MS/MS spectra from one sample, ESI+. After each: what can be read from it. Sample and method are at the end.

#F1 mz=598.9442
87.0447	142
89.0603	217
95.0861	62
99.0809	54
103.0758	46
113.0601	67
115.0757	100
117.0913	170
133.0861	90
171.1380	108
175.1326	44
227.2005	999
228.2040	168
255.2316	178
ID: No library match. No confident formula. Low-mass fragments fit 117.0913 C6H13O2+, 115.0757 C6H11O2+, 113.0601 C6H9O2+, 99.0809 C6H11O+, 95.0861 C7H11+, 89.0603 C4H9O2+, 87.0447 C4H7O2+. Often a marker: 89.0603 (polyethylene glycol unit); isomers are possible. Retention 1848 s.

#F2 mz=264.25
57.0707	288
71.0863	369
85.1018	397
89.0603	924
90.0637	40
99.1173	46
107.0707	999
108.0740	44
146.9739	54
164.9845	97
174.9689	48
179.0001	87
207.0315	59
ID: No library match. No confident formula. Low-mass fragments fit 57.0707 C4H9+. Retention 1848 s.

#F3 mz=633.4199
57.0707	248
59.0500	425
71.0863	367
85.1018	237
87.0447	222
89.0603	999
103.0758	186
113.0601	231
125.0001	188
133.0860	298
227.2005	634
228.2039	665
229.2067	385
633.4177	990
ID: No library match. No confident formula. Low-mass fragments fit 113.0601 C6H9O2+, 103.0758 C5H11O2+, 89.0603 C4H9O2+, 87.0447 C4H7O2+, 85.1018 C6H13+, 71.0863 C5H11+, 59.0500 C3H7O+, 57.0707 C4H9+. Often a marker: 89.0603 (polyethylene glycol unit); isomers are possible. Retention 1848 s.

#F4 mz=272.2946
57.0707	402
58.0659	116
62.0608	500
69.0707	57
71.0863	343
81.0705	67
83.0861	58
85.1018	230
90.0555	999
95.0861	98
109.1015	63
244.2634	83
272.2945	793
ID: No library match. No confident formula. Low-mass fragments fit 85.1018 C6H13+, 71.0863 C5H11+, 69.0707 C5H9+, 62.0608 C2H8NO+, 58.0659 C3H8N+, 57.0707 C4H9+. Retention 1849 s.

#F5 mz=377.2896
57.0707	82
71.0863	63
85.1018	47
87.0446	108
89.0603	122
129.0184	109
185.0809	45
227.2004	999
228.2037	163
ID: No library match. No confident formula. Low-mass fragments fit 89.0603 C4H9O2+, 87.0446 C4H7O2+, 71.0863 C5H11+, 57.0707 C4H9+. Retention 1849 s.

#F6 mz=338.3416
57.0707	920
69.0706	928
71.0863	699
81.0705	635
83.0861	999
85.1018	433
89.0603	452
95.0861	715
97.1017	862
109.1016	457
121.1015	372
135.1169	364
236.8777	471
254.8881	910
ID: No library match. No confident formula. Low-mass fragments fit 135.1169 C10H15+, 121.1015 C9H13+, 109.1016 C8H13+, 97.1017 C7H13+, 95.0861 C7H11+, 89.0603 C4H9O2+, 85.1018 C6H13+, 83.0861 C6H11+, 81.0705 C6H9+, 71.0863 C5H11+, 69.0706 C5H9+, 57.0707 C4H9+. Often a marker: 89.0603 (polyethylene glycol unit); isomers are possible. Retention 1849 s.

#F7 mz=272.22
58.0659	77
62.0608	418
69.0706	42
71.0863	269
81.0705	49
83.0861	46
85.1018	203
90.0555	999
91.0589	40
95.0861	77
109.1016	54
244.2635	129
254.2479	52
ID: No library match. No confident formula. Low-mass fragments fit 71.0863 C5H11+, 62.0608 C2H8NO+, 58.0659 C3H8N+. Retention 1850 s.

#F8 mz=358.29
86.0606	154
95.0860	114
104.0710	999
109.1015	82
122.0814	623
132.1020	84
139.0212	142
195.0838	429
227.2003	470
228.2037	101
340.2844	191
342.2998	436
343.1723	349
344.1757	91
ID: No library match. No confident formula. Low-mass fragments fit 122.0814 C4H12NO3+, 109.1015 C8H13+, 104.0710 C4H10NO2+, 95.0860 C7H11+, 86.0606 C4H8NO+. Retention 1850 s.

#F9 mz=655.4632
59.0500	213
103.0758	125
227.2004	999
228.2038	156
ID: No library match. No confident formula. Low-mass fragments fit 103.0758 C5H11O2+, 59.0500 C3H7O+. Retention 1851 s.

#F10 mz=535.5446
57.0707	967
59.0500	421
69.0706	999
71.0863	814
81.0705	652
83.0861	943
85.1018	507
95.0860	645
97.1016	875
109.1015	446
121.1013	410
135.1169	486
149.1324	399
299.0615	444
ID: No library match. No confident formula. Low-mass fragments fit 135.1169 C10H15+, 121.1013 C9H13+, 109.1015 C8H13+, 97.1016 C7H13+, 95.0860 C7H11+, 85.1018 C6H13+, 83.0861 C6H11+, 81.0705 C6H9+, 71.0863 C5H11+, 69.0706 C5H9+, 59.0500 C3H7O+, 57.0707 C4H9+. Retention 1851 s.

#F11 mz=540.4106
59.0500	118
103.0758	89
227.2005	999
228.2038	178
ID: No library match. No confident formula. Low-mass fragments fit 103.0758 C5H11O2+, 59.0500 C3H7O+. Retention 1852 s.

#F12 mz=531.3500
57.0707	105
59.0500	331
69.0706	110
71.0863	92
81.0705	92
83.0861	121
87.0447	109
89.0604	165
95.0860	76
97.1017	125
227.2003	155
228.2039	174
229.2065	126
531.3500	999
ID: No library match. No confident formula. Low-mass fragments fit 97.1017 C7H13+, 95.0860 C7H11+, 89.0604 C4H9O2+, 87.0447 C4H7O2+, 83.0861 C6H11+, 81.0705 C6H9+, 71.0863 C5H11+, 69.0706 C5H9+, 59.0500 C3H7O+, 57.0707 C4H9+. Often a marker: 89.0604 (polyethylene glycol unit); isomers are possible. Retention 1852 s.

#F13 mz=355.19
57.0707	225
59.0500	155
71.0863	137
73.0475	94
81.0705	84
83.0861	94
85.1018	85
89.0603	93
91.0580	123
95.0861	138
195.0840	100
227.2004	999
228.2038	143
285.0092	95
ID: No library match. No confident formula. Low-mass fragments fit 95.0861 C7H11+, 89.0603 C4H9O2+, 85.1018 C6H13+, 83.0861 C6H11+, 81.0705 C6H9+, 71.0863 C5H11+, 59.0500 C3H7O+, 57.0707 C4H9+. Retention 1852 s.

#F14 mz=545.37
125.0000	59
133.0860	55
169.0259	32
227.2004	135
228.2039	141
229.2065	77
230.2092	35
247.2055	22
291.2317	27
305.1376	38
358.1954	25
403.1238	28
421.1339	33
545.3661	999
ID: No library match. No confident formula. Retention 1853 s.

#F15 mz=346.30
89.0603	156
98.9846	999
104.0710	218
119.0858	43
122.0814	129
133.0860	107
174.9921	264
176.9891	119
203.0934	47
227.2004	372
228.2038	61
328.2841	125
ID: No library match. No confident formula. Low-mass fragments fit 122.0814 C4H12NO3+, 104.0710 C4H10NO2+, 89.0603 C4H9O2+. Often a marker: 89.0603 (polyethylene glycol unit); isomers are possible. Retention 1854 s.

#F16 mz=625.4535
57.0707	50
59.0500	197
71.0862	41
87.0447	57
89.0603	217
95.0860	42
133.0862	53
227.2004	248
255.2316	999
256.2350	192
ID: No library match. No confident formula. Low-mass fragments fit 89.0603 C4H9O2+, 87.0447 C4H7O2+, 59.0500 C3H7O+. Often a marker: 89.0603 (polyethylene glycol unit); isomers are possible. Retention 1856 s.

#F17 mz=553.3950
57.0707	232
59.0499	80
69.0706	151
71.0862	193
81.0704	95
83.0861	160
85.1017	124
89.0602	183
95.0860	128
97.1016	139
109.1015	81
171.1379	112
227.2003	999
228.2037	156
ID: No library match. No confident formula. Low-mass fragments fit 109.1015 C8H13+, 97.1016 C7H13+, 95.0860 C7H11+, 89.0602 C4H9O2+, 85.1017 C6H13+, 83.0861 C6H11+, 81.0704 C6H9+, 71.0862 C5H11+, 69.0706 C5H9+, 59.0499 C3H7O+, 57.0707 C4H9+. Often a marker: 89.0602 (polyethylene glycol unit); isomers are possible. Retention 1857 s.

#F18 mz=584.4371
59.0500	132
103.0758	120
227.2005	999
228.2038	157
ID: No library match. No confident formula. Low-mass fragments fit 103.0758 C5H11O2+, 59.0500 C3H7O+. Retention 1857 s.

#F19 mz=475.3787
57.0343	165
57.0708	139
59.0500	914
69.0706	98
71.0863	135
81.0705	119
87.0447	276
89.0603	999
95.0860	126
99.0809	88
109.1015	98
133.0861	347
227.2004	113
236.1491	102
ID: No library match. No confident formula. Low-mass fragments fit 109.1015 C8H13+, 99.0809 C6H11O+, 95.0860 C7H11+, 89.0603 C4H9O2+, 87.0447 C4H7O2+, 81.0705 C6H9+, 71.0863 C5H11+, 69.0706 C5H9+, 59.0500 C3H7O+, 57.0708 C4H9+, 57.0343 C3H5O+. Often a marker: 89.0603 (polyethylene glycol unit); isomers are possible. Retention 1858 s.

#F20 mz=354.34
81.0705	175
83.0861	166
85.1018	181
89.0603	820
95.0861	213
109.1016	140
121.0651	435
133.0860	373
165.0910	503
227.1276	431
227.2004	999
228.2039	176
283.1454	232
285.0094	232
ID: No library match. No confident formula. Low-mass fragments fit 121.0651 C8H9O+, 109.1016 C8H13+, 95.0861 C7H11+, 89.0603 C4H9O2+, 85.1018 C6H13+, 83.0861 C6H11+, 81.0705 C6H9+. Often a marker: 89.0603 (polyethylene glycol unit); isomers are possible. Retention 1858 s.

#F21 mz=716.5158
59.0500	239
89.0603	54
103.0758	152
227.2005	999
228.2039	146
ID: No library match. No confident formula. Low-mass fragments fit 103.0758 C5H11O2+, 89.0603 C4H9O2+, 59.0500 C3H7O+. Retention 1860 s.

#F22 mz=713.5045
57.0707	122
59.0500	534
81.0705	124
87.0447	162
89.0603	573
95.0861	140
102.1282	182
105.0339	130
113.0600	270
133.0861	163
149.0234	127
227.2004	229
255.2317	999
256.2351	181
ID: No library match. No confident formula. Low-mass fragments fit 113.0600 C6H9O2+, 102.1282 C6H16N+, 95.0861 C7H11+, 89.0603 C4H9O2+, 87.0447 C4H7O2+, 81.0705 C6H9+, 59.0500 C3H7O+, 57.0707 C4H9+. Often a marker: 89.0603 (polyethylene glycol unit); isomers are possible. Retention 1860 s.

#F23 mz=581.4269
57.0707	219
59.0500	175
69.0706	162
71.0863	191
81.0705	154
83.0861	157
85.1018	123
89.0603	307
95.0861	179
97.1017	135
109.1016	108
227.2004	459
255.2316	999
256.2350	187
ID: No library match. No confident formula. Low-mass fragments fit 109.1016 C8H13+, 97.1017 C7H13+, 95.0861 C7H11+, 89.0603 C4H9O2+, 85.1018 C6H13+, 83.0861 C6H11+, 81.0705 C6H9+, 71.0863 C5H11+, 69.0706 C5H9+, 59.0500 C3H7O+, 57.0707 C4H9+. Often a marker: 89.0603 (polyethylene glycol unit); isomers are possible. Retention 1860 s.

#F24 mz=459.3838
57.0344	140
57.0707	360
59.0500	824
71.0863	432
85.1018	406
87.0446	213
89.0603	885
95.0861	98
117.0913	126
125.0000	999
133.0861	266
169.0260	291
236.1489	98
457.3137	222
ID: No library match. No confident formula. Low-mass fragments fit 117.0913 C6H13O2+, 95.0861 C7H11+, 89.0603 C4H9O2+, 87.0446 C4H7O2+, 85.1018 C6H13+, 71.0863 C5H11+, 59.0500 C3H7O+, 57.0707 C4H9+, 57.0344 C3H5O+. Often a marker: 89.0603 (polyethylene glycol unit); isomers are possible. Retention 1860 s.

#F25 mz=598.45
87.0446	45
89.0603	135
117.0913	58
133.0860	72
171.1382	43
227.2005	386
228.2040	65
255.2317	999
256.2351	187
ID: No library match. No confident formula. Low-mass fragments fit 117.0913 C6H13O2+, 89.0603 C4H9O2+. Retention 1861 s.

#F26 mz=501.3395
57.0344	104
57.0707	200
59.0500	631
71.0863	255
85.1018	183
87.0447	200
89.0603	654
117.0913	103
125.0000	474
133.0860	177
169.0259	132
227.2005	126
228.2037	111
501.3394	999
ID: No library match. No confident formula. Low-mass fragments fit 117.0913 C6H13O2+, 89.0603 C4H9O2+, 87.0447 C4H7O2+, 85.1018 C6H13+, 71.0863 C5H11+, 59.0500 C3H7O+, 57.0707 C4H9+, 57.0344 C3H5O+. Often a marker: 89.0603 (polyethylene glycol unit); isomers are possible. Retention 1863 s.

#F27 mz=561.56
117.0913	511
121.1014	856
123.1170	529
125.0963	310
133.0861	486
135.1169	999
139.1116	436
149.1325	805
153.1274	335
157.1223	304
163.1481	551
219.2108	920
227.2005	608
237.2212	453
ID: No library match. No confident formula. Low-mass fragments fit 149.1325 C11H17+, 135.1169 C10H15+, 123.1170 C9H15+, 121.1014 C9H13+, 117.0913 C6H13O2+. Retention 1863 s.

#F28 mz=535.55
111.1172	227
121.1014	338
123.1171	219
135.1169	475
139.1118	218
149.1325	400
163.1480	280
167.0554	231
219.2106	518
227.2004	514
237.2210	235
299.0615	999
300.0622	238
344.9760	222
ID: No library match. No confident formula. Low-mass fragments fit 149.1325 C11H17+, 135.1169 C10H15+, 123.1171 C9H15+, 121.1014 C9H13+, 111.1172 C8H15+. Retention 1864 s.

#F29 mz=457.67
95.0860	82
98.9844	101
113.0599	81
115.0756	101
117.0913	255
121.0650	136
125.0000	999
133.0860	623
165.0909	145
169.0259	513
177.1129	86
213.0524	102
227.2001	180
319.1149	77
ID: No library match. No confident formula. Low-mass fragments fit 117.0913 C6H13O2+, 113.0599 C6H9O2+, 95.0860 C7H11+. Retention 1864 s.

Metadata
Species: Theonella swinhoei
Mass spectrometer: Q Exactive
Study design: Extracts of Theonella swinhoei (white chemotype) sponges from Israel and Japan were analysed by LC-MS to study production of theonellamide peptides. Runs cover whole sponge, separated cell fractions and different extraction or acquisition settings.
Preparation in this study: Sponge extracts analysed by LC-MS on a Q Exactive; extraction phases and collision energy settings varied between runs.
Study: Theonella swinhoei (white chemotype)
